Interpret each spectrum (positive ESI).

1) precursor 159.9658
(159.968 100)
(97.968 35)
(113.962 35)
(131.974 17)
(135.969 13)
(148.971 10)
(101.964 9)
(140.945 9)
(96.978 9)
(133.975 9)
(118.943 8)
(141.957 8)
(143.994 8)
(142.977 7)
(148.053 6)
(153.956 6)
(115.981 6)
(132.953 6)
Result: Reads as inorganic or metal-containing ion. A better scan would help confirm this. Observed at 10.0 min.

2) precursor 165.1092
(165.112 100) C6H14N4Na+ precursor
(148.086 14) C6H11N3Na+
(83.061 11) C4H7N2+
(111.092 11) C6H11N2+
(108.082 11)
(123.089 10) C5H12N2Na+
(120.077 8)
(147.928 7)
(107.060 7)
(125.084 7)
(149.076 4)
Result: Best ion formula, uncertain: C6H14N4Na+. A better scan would help confirm this. Observed at 9.9 min.

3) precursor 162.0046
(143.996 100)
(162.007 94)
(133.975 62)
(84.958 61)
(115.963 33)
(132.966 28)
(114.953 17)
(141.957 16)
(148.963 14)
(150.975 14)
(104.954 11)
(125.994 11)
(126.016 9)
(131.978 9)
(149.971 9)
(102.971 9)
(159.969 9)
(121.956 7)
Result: Reads as inorganic or metal-containing ion. A better scan would help confirm this. Observed at 10.0 min.

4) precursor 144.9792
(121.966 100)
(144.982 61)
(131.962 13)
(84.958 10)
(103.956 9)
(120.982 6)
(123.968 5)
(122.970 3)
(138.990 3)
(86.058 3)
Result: Reads as inorganic or metal-containing ion. Observed at 10.0 min.

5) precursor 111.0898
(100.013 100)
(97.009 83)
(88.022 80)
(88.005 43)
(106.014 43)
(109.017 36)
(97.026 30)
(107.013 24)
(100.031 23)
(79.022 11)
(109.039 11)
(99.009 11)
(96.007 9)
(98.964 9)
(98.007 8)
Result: Best ion formula, uncertain: C6H11N2+. Much of the strong signal is not assigned to this ion. Observed at 10.0 min.

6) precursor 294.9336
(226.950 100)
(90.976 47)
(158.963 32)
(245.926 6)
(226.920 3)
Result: Reads as inorganic or metal-containing ion. Observed at 9.9 min.

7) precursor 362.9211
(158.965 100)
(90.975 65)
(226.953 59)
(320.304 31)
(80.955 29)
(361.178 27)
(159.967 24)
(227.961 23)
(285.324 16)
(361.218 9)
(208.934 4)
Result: Reads as inorganic or metal-containing ion. Observed at 9.7 min.

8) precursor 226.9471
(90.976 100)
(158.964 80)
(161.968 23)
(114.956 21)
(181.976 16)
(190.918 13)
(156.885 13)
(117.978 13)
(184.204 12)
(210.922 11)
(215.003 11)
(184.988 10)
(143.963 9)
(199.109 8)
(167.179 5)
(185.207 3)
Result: Reads as inorganic or metal-containing ion. A better scan would help confirm this. Observed at 10.0 min.

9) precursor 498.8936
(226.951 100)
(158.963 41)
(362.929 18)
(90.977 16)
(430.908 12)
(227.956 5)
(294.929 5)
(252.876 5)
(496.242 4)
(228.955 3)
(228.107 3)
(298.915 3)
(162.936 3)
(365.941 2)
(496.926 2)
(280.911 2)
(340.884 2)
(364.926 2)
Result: Reads as inorganic or metal-containing ion. Observed at 9.9 min.

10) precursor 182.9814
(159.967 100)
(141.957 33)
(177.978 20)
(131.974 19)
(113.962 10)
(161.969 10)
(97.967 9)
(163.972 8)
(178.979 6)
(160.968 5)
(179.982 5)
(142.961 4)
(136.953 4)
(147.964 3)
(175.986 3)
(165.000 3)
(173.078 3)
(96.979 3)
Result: Reads as inorganic or metal-containing ion. Observed at 10.0 min.

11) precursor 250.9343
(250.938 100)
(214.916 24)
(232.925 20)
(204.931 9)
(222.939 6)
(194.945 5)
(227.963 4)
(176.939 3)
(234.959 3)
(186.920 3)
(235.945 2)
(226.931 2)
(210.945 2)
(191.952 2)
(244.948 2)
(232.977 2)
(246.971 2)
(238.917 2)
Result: Reads as inorganic or metal-containing ion. A better scan would help confirm this. Observed at 10.0 min.

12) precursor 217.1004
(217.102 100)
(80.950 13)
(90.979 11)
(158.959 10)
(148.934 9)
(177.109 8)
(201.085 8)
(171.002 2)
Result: Reads as inorganic or metal-containing ion. A better scan would help confirm this. Observed at 9.5 min.

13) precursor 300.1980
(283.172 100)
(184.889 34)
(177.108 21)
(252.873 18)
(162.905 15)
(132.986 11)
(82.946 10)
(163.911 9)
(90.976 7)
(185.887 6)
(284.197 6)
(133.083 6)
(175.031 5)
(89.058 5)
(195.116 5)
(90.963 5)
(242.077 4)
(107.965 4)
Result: Best ion formula, uncertain: C19H26NO2+. A better scan would help confirm this. Observed at 9.8 min.

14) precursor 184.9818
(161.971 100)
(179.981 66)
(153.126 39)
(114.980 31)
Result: Reads as inorganic or metal-containing ion. A better scan would help confirm this. Observed at 9.8 min.

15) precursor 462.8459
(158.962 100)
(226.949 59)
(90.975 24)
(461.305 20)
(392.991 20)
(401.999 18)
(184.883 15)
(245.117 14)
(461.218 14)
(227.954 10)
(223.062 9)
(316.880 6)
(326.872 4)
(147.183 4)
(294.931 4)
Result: Reads as inorganic or metal-containing ion. Observed at 9.8 min.

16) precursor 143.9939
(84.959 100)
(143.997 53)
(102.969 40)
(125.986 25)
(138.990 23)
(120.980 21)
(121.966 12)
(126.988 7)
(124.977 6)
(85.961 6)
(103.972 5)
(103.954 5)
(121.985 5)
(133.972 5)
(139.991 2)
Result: Reads as inorganic or metal-containing ion. Observed at 10.0 min.

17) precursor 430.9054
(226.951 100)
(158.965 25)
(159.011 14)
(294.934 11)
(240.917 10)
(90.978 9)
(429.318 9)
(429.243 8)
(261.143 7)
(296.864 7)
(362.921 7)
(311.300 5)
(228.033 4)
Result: Reads as inorganic or metal-containing ion. Observed at 9.9 min.

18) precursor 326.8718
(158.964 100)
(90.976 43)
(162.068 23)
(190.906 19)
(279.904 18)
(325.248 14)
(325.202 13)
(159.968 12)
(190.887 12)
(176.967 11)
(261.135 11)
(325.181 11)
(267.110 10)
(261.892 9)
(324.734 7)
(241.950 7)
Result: Reads as inorganic or metal-containing ion. A better scan would help confirm this. Observed at 9.7 min.

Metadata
Organism: Homo sapiens
Acquired on: maXis
Study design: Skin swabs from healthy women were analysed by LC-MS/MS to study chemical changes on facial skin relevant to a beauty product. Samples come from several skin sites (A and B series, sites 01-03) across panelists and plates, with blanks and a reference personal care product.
Sample metadata: extract: ethanol-water 1:1; material: facial skin swab; clinical group: healthy; method: C18 reverse phase, ESI positive, maXis
Dataset: Shiseido skin samples
Accession: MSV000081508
